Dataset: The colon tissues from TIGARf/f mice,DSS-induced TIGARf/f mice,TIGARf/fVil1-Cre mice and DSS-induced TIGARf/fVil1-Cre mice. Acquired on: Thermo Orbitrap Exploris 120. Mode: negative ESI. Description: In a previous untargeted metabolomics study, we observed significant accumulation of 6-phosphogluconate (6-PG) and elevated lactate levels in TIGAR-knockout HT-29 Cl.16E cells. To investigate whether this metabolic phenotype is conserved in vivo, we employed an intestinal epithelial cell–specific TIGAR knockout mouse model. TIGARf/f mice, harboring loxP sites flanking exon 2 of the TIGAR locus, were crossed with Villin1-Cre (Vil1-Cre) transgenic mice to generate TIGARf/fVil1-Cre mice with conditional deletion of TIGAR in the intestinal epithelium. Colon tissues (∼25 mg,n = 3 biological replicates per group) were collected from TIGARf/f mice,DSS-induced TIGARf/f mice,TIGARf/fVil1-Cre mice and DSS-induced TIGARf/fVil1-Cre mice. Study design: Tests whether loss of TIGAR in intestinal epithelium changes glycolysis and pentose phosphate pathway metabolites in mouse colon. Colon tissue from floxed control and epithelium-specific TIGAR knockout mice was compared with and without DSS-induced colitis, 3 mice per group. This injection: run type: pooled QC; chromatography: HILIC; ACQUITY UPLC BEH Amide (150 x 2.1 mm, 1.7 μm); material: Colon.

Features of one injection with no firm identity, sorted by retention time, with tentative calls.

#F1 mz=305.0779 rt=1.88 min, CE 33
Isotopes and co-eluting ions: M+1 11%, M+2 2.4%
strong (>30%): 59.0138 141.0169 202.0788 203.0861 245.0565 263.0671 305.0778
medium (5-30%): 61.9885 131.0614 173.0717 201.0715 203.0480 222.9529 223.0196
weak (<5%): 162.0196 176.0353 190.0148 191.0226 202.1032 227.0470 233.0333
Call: Neutral losses: C2H2O to 263.0671, C2H4O2 to 245.0565. Small ions: 131.0614 C8H7N2-, 59.0138 C2H3O2-. No formula scored well. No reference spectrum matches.

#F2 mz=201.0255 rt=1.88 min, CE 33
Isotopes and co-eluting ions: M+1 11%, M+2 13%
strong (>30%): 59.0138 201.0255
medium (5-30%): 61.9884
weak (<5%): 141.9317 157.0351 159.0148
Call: Formula candidates: C5H13O4S2-, score 0.09. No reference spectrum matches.

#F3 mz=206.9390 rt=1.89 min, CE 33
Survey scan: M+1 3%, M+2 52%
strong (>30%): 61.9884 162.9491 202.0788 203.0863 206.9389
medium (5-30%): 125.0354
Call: Neutral losses: CO2 to 162.9491. No formula scored well. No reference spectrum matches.

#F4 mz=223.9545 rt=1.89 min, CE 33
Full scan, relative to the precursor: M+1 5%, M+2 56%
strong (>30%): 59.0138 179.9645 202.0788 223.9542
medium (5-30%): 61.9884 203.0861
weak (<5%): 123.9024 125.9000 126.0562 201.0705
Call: Neutral losses: CO2 to 179.9645. No formula scored well. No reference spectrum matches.

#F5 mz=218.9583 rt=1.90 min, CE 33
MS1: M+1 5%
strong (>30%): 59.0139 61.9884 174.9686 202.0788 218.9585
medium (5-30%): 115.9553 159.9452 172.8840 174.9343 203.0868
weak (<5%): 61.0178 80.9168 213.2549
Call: Neutral losses: CO2 to 174.9686. No formula scored well. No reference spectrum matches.

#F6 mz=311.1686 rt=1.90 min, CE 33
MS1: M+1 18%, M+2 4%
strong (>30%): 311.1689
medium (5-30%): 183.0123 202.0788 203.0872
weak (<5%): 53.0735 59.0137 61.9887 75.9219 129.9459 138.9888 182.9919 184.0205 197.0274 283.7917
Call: Ion C17H27O3S-, likely [M-H]- of C17H28O3S; structure open.

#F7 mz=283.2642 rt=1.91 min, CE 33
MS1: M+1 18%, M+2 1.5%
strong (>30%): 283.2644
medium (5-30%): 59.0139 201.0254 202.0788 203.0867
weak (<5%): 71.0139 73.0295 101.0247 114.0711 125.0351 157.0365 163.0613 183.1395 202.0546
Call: Ion C18H35O2-, likely [M-H]- of C18H36O2; structure open.

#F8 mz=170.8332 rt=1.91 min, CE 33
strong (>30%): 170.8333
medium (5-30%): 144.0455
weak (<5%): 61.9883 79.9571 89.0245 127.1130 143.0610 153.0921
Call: No formula scored well. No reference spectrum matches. The spectrum may be mixed.
